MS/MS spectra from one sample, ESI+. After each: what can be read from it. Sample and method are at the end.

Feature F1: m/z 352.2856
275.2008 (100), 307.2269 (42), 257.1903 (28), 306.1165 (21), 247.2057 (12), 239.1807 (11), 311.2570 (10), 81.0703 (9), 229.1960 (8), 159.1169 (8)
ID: Mass differences fit C2H7N to 307.2269. Tentative formulas, best first: C21H38NO3+ (score 0.61, explains 63%). Top candidate: [M+H]+ of C21H37NO3. Under C21H38NO3+: assigned ions: 307.2269 C19H31O3+, 275.2008 C18H27O2+, 257.1903 C18H25O+, 247.2057 C17H27O+, 239.1807 C18H23+, 159.1169 C12H15+, 81.0703 C6H9+. RT = 9.8 min

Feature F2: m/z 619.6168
310.3109 (100, C20H40NO+), 293.2851 (27, C20H37O+), 83.0857 (21, C6H11+), 275.2738 (17, C20H35+), 97.1014 (17, C7H13+), 69.0702 (15, C5H9+), 81.0702 (13, C6H9+), 95.0858 (12, C7H11+), 57.0704 (12, C4H9+), 135.1167 (11, C10H15+)
ID: Tentative composition C40H79N2O2+. Estimated probability 0.80. RT = 10.4 min

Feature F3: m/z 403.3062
129.0548 (100, C6H9O3+), 69.0339 (94, C4H5O+), 385.2955 (37, C22H41O5+ loss of H2O), 83.0494 (36, C5H7O+), 111.0442 (31, C6H7O2+), 57.0704 (29, C4H9+), 81.0338 (26, C5H5O+), 95.0857 (25, C7H11+), 71.0859 (24, C5H11+), 147.0654 (23, C6H11O4+)
ID: Tentatively Span 40, CCCCCCCCCCCCCCCC(=O)OCC(O)C1OCC(O)C1O or a related isomer (C22H42O6, [M+H]+). Likely class: Fatty Acyls. Estimated probability 0.66. RT = 9.8 min.
Chance of each structure: Span 40, CCCCCCCCCCCCCCCC(=O)OCC(O)C1OCC(O)C1O as [M+H]+ (0.66); CCCCCCCCCCCCCCCC(=O)OC(C(O)CO)C(O)C(O)CO as [M+H-H2O]+ (0.07); CCCCCCCCCCCCCCCC(=O)OC(CO)C(O)C(O)C(O)CO as [M+H-H2O]+ (0.06); 2,3,4,5,6-pentahydroxyhexyl hexadecanoate, CCCCCCCCCCCCCCCC(=O)OCC(O)C(O)C(O)C(O)CO as [M+H-H2O]+ (0.05); CCCCCCCCCCCCCCCC(=O)OC(CO)C1OCC(O)C1O as [M+H]+ (0.04); other (0.12)

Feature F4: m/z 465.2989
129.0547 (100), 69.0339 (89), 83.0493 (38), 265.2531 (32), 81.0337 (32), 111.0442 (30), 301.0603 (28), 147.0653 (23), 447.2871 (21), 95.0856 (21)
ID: Tentative formulas, best first: C23H46O7P+ (score 0.82, explains 87%). Top candidate: [M+H]+ of C23H45O7P. Under C23H46O7P+: fragments: 447.2871 C23H44O6P+, 265.2531 C18H33O+, 147.0653 C6H11O4+, 129.0547 C6H9O3+, 111.0442 C6H7O2+, 95.0856 C7H11+, 83.0493 C5H7O+, 81.0337 C5H5O+, 69.0339 C4H5O+. RT = 10.0 min

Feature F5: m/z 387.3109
75.0444 (100, C3H7O2+), 57.0341 (81, C3H5O+), 57.0704 (54, C4H9+), 95.0856 (51, C7H11+), 71.0860 (38, C5H11+), 83.0856 (30, C6H11+), 109.1015 (28, C8H13+), 85.1014 (27, C6H13+), 81.0702 (26, C6H9+), 131.0705 (22, C6H11O3+)
ID: Likely formula C22H42O5 ([M+H]+, ion C22H43O5+). Estimated probability 0.84. RT = 9.8 min

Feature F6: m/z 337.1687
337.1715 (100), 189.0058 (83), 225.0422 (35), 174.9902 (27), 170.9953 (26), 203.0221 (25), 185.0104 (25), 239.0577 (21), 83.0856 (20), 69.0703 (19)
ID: Reads as metal adduct ion. A better scan would help confirm this. Estimated probability 0.72. RT = 10.1 min

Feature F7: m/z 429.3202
69.0339 (100, C4H5O+), 129.0548 (92, C6H9O3+), 83.0493 (38, C5H7O+), 111.0441 (34, C6H7O2+), 95.0857 (32, C7H11+), 81.0338 (28, C5H5O+), 411.3102 (28, C24H43O5+ loss of H2O), 81.0701 (27, C6H9+), 69.0702 (26, C5H9+), 121.1013 (25, C9H13+)
ID: Tentatively Sorbitan monooleate, CCCCCCCCC=CCCCCCCCC(=O)OCC(O)C1OCC(O)C1O or a related isomer (C24H44O6, [M+H]+). Likely class: Fatty Acyls. Estimated probability 0.65. RT = 10.0 min.
Chance of each structure for C24H44O6 [M+H]+: Sorbitan monooleate, CCCCCCCCC=CCCCCCCCC(=O)OCC(O)C1OCC(O)C1O (0.65); CCCCCCCCC=CCCCCCCCC(=O)OC(CO)C1OCC(O)C1O (0.05); other (0.30)

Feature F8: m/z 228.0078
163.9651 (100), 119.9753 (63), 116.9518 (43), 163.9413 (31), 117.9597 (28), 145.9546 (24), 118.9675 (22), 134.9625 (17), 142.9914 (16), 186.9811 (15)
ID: Reads as inorganic or metal-containing ion. Estimated probability 0.80. RT = 12.8 min

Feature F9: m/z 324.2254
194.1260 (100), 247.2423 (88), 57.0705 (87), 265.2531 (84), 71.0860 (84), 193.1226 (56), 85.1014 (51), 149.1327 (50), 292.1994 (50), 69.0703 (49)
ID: Mass differences fit CH4O to 292.1994. By mass alone: 85.1014 C6H13+, 71.0860 C5H11+, 69.0703 C5H9+, 57.0705 C4H9+. RT = 9.8 min

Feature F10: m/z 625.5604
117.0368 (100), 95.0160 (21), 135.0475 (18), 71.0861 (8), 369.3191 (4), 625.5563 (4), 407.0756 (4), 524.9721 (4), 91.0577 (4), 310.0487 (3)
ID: By mass alone: 71.0861 C5H11+. Tentative formulas, best first: C39H77O3S+ (score 0.31, explains 73%). RT = 10.3 min

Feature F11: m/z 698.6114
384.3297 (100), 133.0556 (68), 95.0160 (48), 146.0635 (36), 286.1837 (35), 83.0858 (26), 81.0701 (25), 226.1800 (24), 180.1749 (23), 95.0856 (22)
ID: By mass alone: 95.0856 C7H11+, 83.0858 C6H11+, 81.0701 C6H9+. RT = 10.3 min

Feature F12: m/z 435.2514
155.0104 (100, C3H8O5P+), 337.2743 (65, C21H37O3+ loss of H3PO4), 263.2370 (63, C18H31O+), 95.0856 (57, C7H11+), 81.0701 (50, C6H9+), 98.9843 (46, H4O4P+), 245.2267 (34, C18H29+), 109.1014 (30, C8H13+), 67.0548 (20, C5H7+), 69.0703 (17, C5H9+)
ID: Tentatively the lipid LPA 18:2 (C21H39O7P, [M+H]+). Estimated probability 0.51. RT = 12.8 min

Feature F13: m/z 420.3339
69.0339 (100, C4H5O+), 129.0547 (100, C6H9O3+), 385.2953 (91, C22H41O5+ loss of H2O + NH3), 147.0653 (34, C6H11O4+), 83.0494 (31, C5H7O+), 111.0443 (27, C6H7O2+), 57.0705 (23, C4H9+), 71.0859 (20, C5H11+), 95.0856 (19, C7H11+), 81.0338 (18, C5H5O+)
ID: Tentatively Span 40, CCCCCCCCCCCCCCCC(=O)OCC(O)C1OCC(O)C1O or a related isomer (C22H42O6, [M+NH4]+). Likely class: Fatty Acyls. Estimated probability 0.50. RT = 9.8 min.
Chance of each structure for C22H42O6 [M+NH4]+: Span 40, CCCCCCCCCCCCCCCC(=O)OCC(O)C1OCC(O)C1O (0.50); CCCCCCCCCCCCCCCC(=O)OC(CO)C1OCC(O)C1O (0.06); (3,4,5-trihydroxyoxan-2-yl)methyl hexadecanoate, CCCCCCCCCCCCCCCC(=O)OCC1OCC(O)C(O)C1O (0.04); other (0.40)

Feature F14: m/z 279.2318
279.2323 (100, C18H31O2+ precursor), 149.0237 (29), 95.0857 (25, C7H11+), 81.0701 (21, C6H9+), 109.1014 (16, C8H13+), 67.0546 (13, C5H7+), 57.0704 (12, C4H9+), 123.1170 (8, C9H15+), 121.1012 (8, C9H13+), 261.2223 (7, C18H29O+ loss of H2O)
ID: The ion is C18H31O2+. Likely class: Fatty Acyls. Estimated probability 1.00. RT = 10.1 min

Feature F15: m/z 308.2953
95.0857 (100, C7H11+), 291.2687 (88, C20H35O+ loss of NH3), 81.0702 (85, C6H9+), 69.0703 (68, C5H9+), 109.1014 (67, C8H13+), 308.2952 (63, C20H38NO+ precursor), 83.0858 (61, C6H11+), 97.1013 (51, C7H13+), 273.2581 (51, C20H33+ loss of H2O + NH3), 67.0547 (37, C5H7+)
ID: Likely formula C20H37NO ([M+H]+, ion C20H38NO+). Estimated probability 0.88. RT = 10.2 min

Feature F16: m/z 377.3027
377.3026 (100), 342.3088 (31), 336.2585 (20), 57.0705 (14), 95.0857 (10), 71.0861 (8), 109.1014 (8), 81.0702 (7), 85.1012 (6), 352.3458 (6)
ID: The ion is C22H42NaO3+. Another ion of the same compound would help confirm this. RT = 10.4 min

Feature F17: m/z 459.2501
287.2374 (100, C20H31O+), 98.9844 (66, H4O4P+), 269.2264 (62, C20H29+), 203.1803 (32, C15H23+), 361.2740 (31, C23H37O3+ loss of H3PO4), 173.0213 (27, C3H10O6P+), 119.0857 (26, C9H11+), 189.1637 (25, C14H21+), 67.0547 (20, C5H7+), 81.0702 (19, C6H9+)
ID: Tentatively the lipid LPA 20:4 (C23H39O7P, [M+H]+). Estimated probability 0.65. RT = 12.8 min

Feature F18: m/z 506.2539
105.0701 (100, C8H9+), 119.0492 (11, C8H7O+), 249.1126 (11, C14H17O4+), 69.0339 (4, C4H5O+), 83.0495 (3)
ID: Tentative composition C30H36NO6+. Estimated probability 0.54. RT = 10.0 min

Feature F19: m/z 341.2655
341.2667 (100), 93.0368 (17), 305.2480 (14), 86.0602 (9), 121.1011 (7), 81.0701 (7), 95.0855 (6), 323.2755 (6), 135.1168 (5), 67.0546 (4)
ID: By mass alone: 135.1168 C10H15+, 121.1011 C9H13+, 95.0855 C7H11+, 86.0602 C4H8NO+, 81.0701 C6H9+, 67.0546 C5H7+. RT = 9.7 min

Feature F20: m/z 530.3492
133.1013 (100, C10H13+), 149.0962 (23, C10H13O+), 171.1018 (19, C9H15O3+), 189.1132 (14, C9H17O4+), 85.0653 (9, C5H9O+), 111.0808 (8, C7H11O+), 153.0914 (7, C9H13O2+), 57.0706 (6, C4H9+), 127.0755 (6, C7H11O2+), 147.0810 (5, C10H11O+)
ID: Likely formula C31H44O6 ([M+NH4]+, ion C31H48NO6+). Likely class: Benzene and substituted derivatives. Estimated probability 0.89. RT = 9.9 min

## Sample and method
Species: Mus musculus
Instrument: Q Exactive
Study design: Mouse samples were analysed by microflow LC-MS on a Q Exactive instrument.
Preparation in this study: Microflow LC on a Q Exactive.
Method: microflow LC, Q Exactive
Project: 07192021 samples QE data
